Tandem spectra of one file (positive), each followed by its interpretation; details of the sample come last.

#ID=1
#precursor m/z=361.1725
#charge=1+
55.055=4%, 70.066=6% C4H8N+, 72.081=100% C4H10N+,
84.045=7% C4H6NO+, 84.081=9% C5H10N+, 86.097=16% C5H12N+,
87.056=3%, 102.055=3%, 127.087=3%,
129.102=39% C6H13N2O+, 130.050=6% C5H8NO3+, 132.102=4% C6H14NO2+,
133.061=3%, 136.039=3%, 141.066=6% C6H9N2O2+,
147.077=7% C5H11N2O3+, 148.061=6% C5H10NO4+, 159.077=7% C6H11N2O3+,
169.097=9% C8H13N2O2+, 175.108=12% C7H15N2O3+, 185.056=4%,
186.124=4% C8H16N3O2+, 187.072=9% C7H11N2O4+, 197.092=9% C9H13N2O3+,
203.067=5% C7H11N2O5+, 203.103=3%, 205.082=3%,
214.119=23% C9H16N3O3+, 228.051=8% C9H10NO6+, 230.150=6% C10H20N3O3+,
244.093=3%, 245.077=7% C9H13N2O6+, 262.104=15% C9H16N3O6+ (loss of C5H9NO),
326.136=3%, 344.146=3%, 361.173=5% C14H25N4O7+ (precursor)
Annotation: Tentatively Val-Asn-Glu, CC(C)C(N)C(=O)NC(CC(N)=O)C(=O)NC(CCC(=O)O)C(=O)O or a related isomer (C14H24N4O7, [M+H]+). RT 51 s.
Possible structures for C14H24N4O7 [M+H]+ (probability): Val-Asn-Glu, CC(C)C(N)C(=O)NC(CC(N)=O)C(=O)NC(CCC(=O)O)C(=O)O (61%); not listed (39%)

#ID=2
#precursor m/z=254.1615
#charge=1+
70.066=10% C4H8N+, 84.081=2%, 98.060=2%,
110.072=4% C5H8N3+, 125.071=3%, 156.077=2%,
166.134=3%, 167.118=9% C9H15N2O+ (loss of C2H5N3O), 194.129=30% C10H16N3O+ (loss of CH4N2O),
195.113=72% C10H15N2O2+ (loss of CH5N3), 220.109=2%, 237.135=6% C11H17N4O2+ (loss of NH3),
254.162=100% C11H20N5O2+ (precursor)
Annotation: Tentatively Verpacamide A, NC(N)=NCCCC1NC(=O)C2CCCN2C1=O or a related isomer (C11H19N5O2, [M+H]+). Likely class: Carboxylic acids and derivatives. RT 51 s.
Possible structures for C11H19N5O2 [M+H]+ (probability): Verpacamide A, NC(N)=NCCCC1NC(=O)C2CCCN2C1=O (60%); not listed (40%)

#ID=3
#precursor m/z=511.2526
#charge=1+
70.066=76% C4H8N+, 86.060=8% C4H8NO+, 120.081=2%,
127.087=100% C6H11N2O+, 143.082=3%, 155.082=39% C7H11N2O2+,
171.077=5% C7H11N2O3+, 187.108=34% C8H15N2O3+, 228.099=3%,
244.130=4% C10H18N3O4+, 250.120=5% C12H16N3O3+, 268.130=6% C12H18N3O4+,
325.151=7% C14H21N4O5+, 357.178=10% C15H25N4O6+, 511.254=7% C22H35N6O8+ (precursor)
Annotation: Tentatively CC(NC(=O)C1CCCN1C(=O)CNC(=O)C1CC(O)CN1C(=O)C1CCCN1C(=O)CN)C(=O)O or a related isomer (C22H34N6O8, [M+H]+). Likely class: Polypeptides. RT 55 s.
Possible structures for C22H34N6O8 [M+H]+ (probability): CC(NC(=O)C1CCCN1C(=O)CNC(=O)C1CC(O)CN1C(=O)C1CCCN1C(=O)CN)C(=O)O (65%); not listed (35%)

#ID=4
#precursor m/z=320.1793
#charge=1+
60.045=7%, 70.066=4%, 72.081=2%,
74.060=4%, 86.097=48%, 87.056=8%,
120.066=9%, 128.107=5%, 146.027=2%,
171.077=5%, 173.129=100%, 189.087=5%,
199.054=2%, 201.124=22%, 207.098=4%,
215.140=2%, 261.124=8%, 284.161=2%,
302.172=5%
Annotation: Fragments with one fitting formula: 128.107 C7H14NO+, 120.066 C4H10NO3+, 87.056 C3H7N2O+, 86.097 C5H12N+, 60.045 C2H6NO+. Formula: undetermined. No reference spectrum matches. RT 56 s.

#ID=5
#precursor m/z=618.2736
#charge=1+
60.045=5% C2H6NO+, 70.066=51% C4H8N+, 84.045=5% C4H6NO+,
86.097=4% C5H12N+, 102.055=15% C4H8NO2+, 117.066=3%,
127.087=18% C6H11N2O+, 129.066=3%, 129.103=3%,
130.050=4%, 145.061=9% C5H9N2O3+, 147.076=2%,
155.082=16% C7H11N2O2+, 159.077=4%, 167.082=3%,
187.072=5%, 187.108=100% C8H15N2O3+, 195.077=3%,
213.088=6% C9H13N2O4+, 231.098=4%, 244.093=3%,
244.130=27% C10H18N3O4+, 256.095=3%, 270.109=4% C11H16N3O5+,
274.103=4%, 288.119=2%, 345.178=7% C14H25N4O6+,
396.150=2%, 414.162=6%, 432.175=3%
Annotation: Tentative composition C24H40N7O12+. RT 57 s.

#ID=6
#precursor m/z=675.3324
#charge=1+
60.056=17%, 70.066=100% C4H8N+, 71.050=7% C4H7O+,
84.045=10% C4H6NO+, 84.081=3%, 86.097=22% C5H12N+,
88.076=3%, 98.060=5% C5H8NO+, 102.055=13% C4H8NO2+,
112.087=54% C5H10N3+, 113.071=4%, 115.087=18% C5H11N2O+,
116.071=3%, 130.051=4%, 140.082=19% C6H10N3O+,
141.066=3%, 157.109=19% C6H13N4O+, 175.119=3%,
191.081=4%, 197.130=3%, 199.108=16% C9H15N2O3+,
215.139=17% C10H19N2O3+, 225.123=3%, 226.120=13% C10H16N3O3+,
227.103=15% C10H15N2O4+, 241.082=6% C10H13N2O5+, 241.130=90% C10H17N4O3+,
243.134=4%, 252.100=3%, 258.156=5% C10H20N5O3+,
259.094=9%, 269.126=23%, 286.151=7% C11H20N5O4+,
382.211=4%, 454.946=3%, 675.335=5% C27H47N8O12+ (precursor)
Annotation: Tentatively CC(C)CC(NC(=O)C(CCC(=O)O)NC(=O)C(N)CCCN=C(N)N)C(=O)NC(CCC(=O)O)C(=O)NC(CCC(=O)O)C(=O)O or a related isomer (C27H46N8O12, [M+H]+). Likely class: Polypeptides. RT 59 s.

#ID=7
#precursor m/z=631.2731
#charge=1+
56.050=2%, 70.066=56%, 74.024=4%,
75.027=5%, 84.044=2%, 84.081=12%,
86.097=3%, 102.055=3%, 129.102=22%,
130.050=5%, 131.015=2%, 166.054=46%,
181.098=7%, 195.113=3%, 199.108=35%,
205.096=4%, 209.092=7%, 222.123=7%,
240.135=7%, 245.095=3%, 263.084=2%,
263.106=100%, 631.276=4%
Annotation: Fragments with one fitting formula: 129.102 C6H13N2O+, 84.081 C5H10N+, 70.066 C4H8N+. Formula: undetermined. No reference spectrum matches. RT 60 s.

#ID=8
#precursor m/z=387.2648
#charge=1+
60.056=4%, 70.066=100% C4H8N+, 72.081=13% C4H10N+,
74.060=4% C3H8NO+, 84.045=6% C4H6NO+, 84.081=7% C5H10N+,
86.060=2%, 86.097=13% C5H12N+, 101.071=3%,
102.055=5% C4H8NO2+, 112.087=6%, 115.087=2%,
128.107=2%, 129.102=5% C6H13N2O+, 130.050=3%,
140.082=3%, 141.102=3%, 143.118=3%,
157.109=4%, 169.097=2%, 169.134=6% C9H17N2O+,
173.093=7% C7H13N2O3+, 173.129=18% C8H17N2O2+, 175.119=4%,
183.149=10% C10H19N2O+, 187.108=98% C8H15N2O3+, 197.128=2%,
201.124=3%, 211.158=8%, 228.182=3%,
229.155=10% C11H21N2O3+, 231.097=5%, 257.160=5%,
274.188=12%, 288.204=6%, 370.244=3%
Annotation: Tentative composition C23H35N2O3+. RT 61 s.

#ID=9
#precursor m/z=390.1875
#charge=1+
70.065=3%, 72.081=2%, 84.045=25% C4H6NO+,
84.081=3%, 86.097=100% C5H12N+, 102.055=28% C4H8NO2+,
129.066=4% C5H9N2O2+, 129.102=6% C6H13N2O+, 130.050=18% C5H8NO3+,
141.066=4%, 148.061=49% C5H10NO4+, 152.107=2%,
170.118=3%, 197.129=27% C10H17N2O2+, 215.139=68% C10H19N2O3+,
225.124=6% C11H17N2O3+, 241.082=9% C10H13N2O5+, 243.134=39% C11H19N2O4+,
259.093=16% C10H15N2O6+, 277.104=3%
Annotation: Tentatively Leu-Glu-Glu, CC(C)CC(N)C(=O)NC(CCC(=O)O)C(=O)NC(CCC(=O)O)C(=O)O or a related isomer (C16H27N3O8, [M+H]+). Likely class: Polypeptides. RT 61 s.
Possible structures for C16H27N3O8 [M+H]+ (probability): Leu-Glu-Glu, CC(C)CC(N)C(=O)NC(CCC(=O)O)C(=O)NC(CCC(=O)O)C(=O)O (40%); Ile-Glu-Glu, CCC(C)C(N)C(=O)NC(CCC(=O)O)C(=O)NC(CCC(=O)O)C(=O)O (6%); not listed (54%)

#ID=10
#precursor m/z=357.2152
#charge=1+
69.070=3%, 70.066=100% C4H8N+, 72.081=11% C4H10N+,
84.045=9% C4H6NO+, 84.081=25% C5H10N+, 86.097=67% C5H12N+,
98.060=3%, 101.071=4%, 110.072=4%,
115.087=3%, 116.071=7% C5H10NO2+, 118.086=4%,
127.087=7% C6H11N2O+, 129.102=84% C6H13N2O+, 130.050=14% C5H8NO3+,
131.118=9% C6H15N2O+, 139.087=3%, 141.102=4% C7H13N2O+,
143.118=6% C7H15N2O+, 147.077=39% C5H11N2O3+, 155.082=22% C7H11N2O2+,
171.113=3%, 173.092=5% C7H13N2O3+, 183.149=20% C10H19N2O+,
187.108=14% C8H15N2O3+, 211.145=13% C11H19N2O2+, 222.124=8% C11H16N3O2+,
225.124=5% C11H17N2O3+, 226.120=6% C10H16N3O3+, 227.103=8% C10H15N2O4+,
240.135=24% C11H18N3O3+, 242.150=13% C11H20N3O3+, 244.130=85% C10H18N3O4+,
258.145=9% C11H20N3O4+ (loss of C5H9NO), 268.166=4% C13H22N3O3+ (loss of C3H7NO2), 357.214=46% C16H29N4O5+ (precursor)
Annotation: Tentatively Ile-Pro-Gln, CCC(C)C(N)C(=O)N1CCCC1C(=O)NC(CCC(N)=O)C(=O)O or a related isomer (C16H28N4O5, [M+H]+). RT 65 s.
Possible structures for C16H28N4O5 [M+H]+ (probability): Leu-Pro-Gln, CC(C)CC(N)C(=O)N1CCCC1C(=O)NC(CCC(N)=O)C(=O)O (15%); Ile-Pro-Gln, CCC(C)C(N)C(=O)N1CCCC1C(=O)NC(CCC(N)=O)C(=O)O (12%); not listed (73%)

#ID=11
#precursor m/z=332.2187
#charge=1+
69.070=2%, 70.066=3%, 72.081=33% C4H10N+,
86.097=100% C5H12N+, 102.055=3%, 120.066=3%,
173.092=4%, 185.165=53% C10H21N2O+, 187.144=3%,
199.181=7% C11H23N2O+, 201.087=5% C8H13N2O4+, 201.124=3%,
213.160=21% C11H21N2O2+, 215.140=7% C10H19N2O3+, 219.134=3%,
227.176=2%, 243.135=4%, 314.208=3%
Annotation: C15H30N3O5+; most likely C15H29N3O5 as [M+H]+. No structure assigned. Likely class: Polypeptides. RT 66 s.
Possible structures for C15H29N3O5 [M+H]+ (probability): Ile-Ile-Ser, CCC(C)C(N)C(=O)NC(C(=O)NC(CO)C(=O)O)C(C)CC (9%); Ile-Leu-Ser, CCC(C)C(N)C(=O)NC(CC(C)C)C(=O)NC(CO)C(=O)O (8%); Leu-Ile-Ser, CCC(C)C(NC(=O)C(N)CC(C)C)C(=O)NC(CO)C(=O)O (7%); Leu-Leu-Ser, CC(C)CC(N)C(=O)NC(CC(C)C)C(=O)NC(CO)C(=O)O (5%); not listed (71%)

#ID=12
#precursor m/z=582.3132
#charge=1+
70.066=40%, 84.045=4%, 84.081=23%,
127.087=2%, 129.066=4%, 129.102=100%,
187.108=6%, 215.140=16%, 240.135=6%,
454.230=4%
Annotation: Fragments with one fitting formula: 129.102 C6H13N2O+, 84.081 C5H10N+, 70.066 C4H8N+. Formula: undetermined. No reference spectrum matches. RT 67 s.

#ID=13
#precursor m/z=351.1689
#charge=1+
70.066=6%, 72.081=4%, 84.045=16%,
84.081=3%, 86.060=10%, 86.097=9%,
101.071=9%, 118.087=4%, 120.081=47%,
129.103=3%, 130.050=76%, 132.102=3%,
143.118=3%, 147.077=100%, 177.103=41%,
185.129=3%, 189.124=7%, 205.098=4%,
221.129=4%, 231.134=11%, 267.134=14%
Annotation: Fragments with one fitting formula: 147.077 C5H11N2O3+, 130.050 C5H8NO3+, 120.081 C8H10N+, 101.071 C4H9N2O+, 86.097 C5H12N+, 86.060 C4H8NO+, 84.045 C4H6NO+, 70.066 C4H8N+. Ranked ion formulas (unconfirmed): C14H28N2O6P+ (100% of fragment height). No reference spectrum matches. RT 67 s.

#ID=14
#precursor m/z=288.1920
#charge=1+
69.070=5% C5H9+, 70.066=5% C4H8N+, 72.081=15% C4H10N+,
86.097=100% C5H12N+, 118.087=8% C5H12NO2+, 129.103=9% C6H13N2O+,
143.118=20% C7H15N2O+, 171.113=16% C8H15N2O2+, 175.108=12% C7H15N2O3+
Annotation: Tentatively Ile-Gly-Val, CCC(C)C(N)C(=O)NCC(=O)NC(C(=O)O)C(C)C or a related isomer (C13H25N3O4, [M+H]+). Likely class: Polypeptides. RT 67 s.
Possible structures for C13H25N3O4 [M+H]+ (probability): Ile-Gly-Val, CCC(C)C(N)C(=O)NCC(=O)NC(C(=O)O)C(C)C (57%); Leu-Gly-Val, CC(C)CC(N)C(=O)NCC(=O)NC(C(=O)O)C(C)C (6%); not listed (37%)

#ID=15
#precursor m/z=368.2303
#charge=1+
70.066=9% C4H8N+, 72.081=14% C4H10N+, 84.081=4%,
86.060=13% C4H8NO+, 86.097=4%, 110.072=100% C5H8N3+,
120.081=10% C8H10N+, 129.103=3%, 130.087=3%,
136.076=3%, 138.067=5% C6H8N3O+, 156.077=9% C6H10N3O2+,
159.113=2%, 164.119=13% C9H14N3+, 166.062=52% C7H8N3O2+,
176.119=2%, 189.088=7% C7H13N2O4+, 209.140=18% C10H17N4O+,
220.109=36% C11H14N3O2+, 223.156=8% C11H19N4O+, 235.108=4%,
237.135=80% C11H17N4O2+, 251.151=14% C12H19N4O2+, 255.145=7% C11H19N4O3+,
269.161=41% C12H21N4O3+ (loss of C5H9NO), 316.662=3%, 333.193=2%,
350.219=3%, 368.230=21% C17H30N5O4+ (precursor)
Annotation: Tentatively CC(C)CC(NC(=O)C(Cc1cnc[nH]1)NC(=O)C(N)C(C)C)C(=O)O or a related isomer (C17H29N5O4, [M+H]+). Likely class: Polypeptides. RT 70 s.
Possible structures for C17H29N5O4 [M+H]+ (probability): CCC(C)C(NC(=O)C(Cc1cnc[nH]1)NC(=O)C(N)C(C)C)C(=O)O (12%); CC(C)CC(NC(=O)C(Cc1cnc[nH]1)NC(=O)C(N)C(C)C)C(=O)O (12%); not listed (76%)

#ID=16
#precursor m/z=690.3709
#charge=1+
56.050=2%, 70.066=18% C4H8N+, 72.081=15% C4H10N+,
74.060=3%, 84.045=4% C4H6NO+, 84.081=100% C5H10N+,
86.060=5% C4H8NO+, 86.097=19% C5H12N+, 91.889=4%,
101.108=6% C5H13N2+, 127.087=3%, 129.102=66% C6H13N2O+,
134.045=3%, 146.825=2%, 155.119=3%,
167.118=6% C9H15N2O+, 173.129=42% C8H17N2O2+, 175.157=2%,
183.149=6% C10H19N2O+, 185.128=6% C9H17N2O2+, 187.108=10% C8H15N2O3+,
197.129=4% C10H17N2O2+, 197.166=10% C11H21N2O+, 199.109=3%,
201.124=8% C9H17N2O3+, 214.191=5% C11H24N3O+, 215.104=5%,
215.139=3%, 224.177=6% C12H22N3O+, 242.187=5% C12H24N3O2+,
244.092=4%, 249.072=10% C8H13N2O7+, 312.156=3%,
330.169=4%, 670.513=3%
Annotation: Tentative composition C29H52N7O12+. RT 70 s.

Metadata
Mass spectrometer: Q Exactive
Study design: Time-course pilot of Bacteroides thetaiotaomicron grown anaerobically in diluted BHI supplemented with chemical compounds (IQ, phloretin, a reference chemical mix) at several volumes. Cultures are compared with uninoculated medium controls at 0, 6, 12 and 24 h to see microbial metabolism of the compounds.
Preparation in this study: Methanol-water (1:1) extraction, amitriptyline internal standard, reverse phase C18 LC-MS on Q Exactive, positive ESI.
This injection: medium: diluted BHI; setting: anaerobic; treatment: none (BHI only); run type: medium control; extract: methanol-water (1:1); time: 24 h; method: C18 reverse phase, positive ESI, Q Exactive
Project: Bacteroides thetaiotaomicron
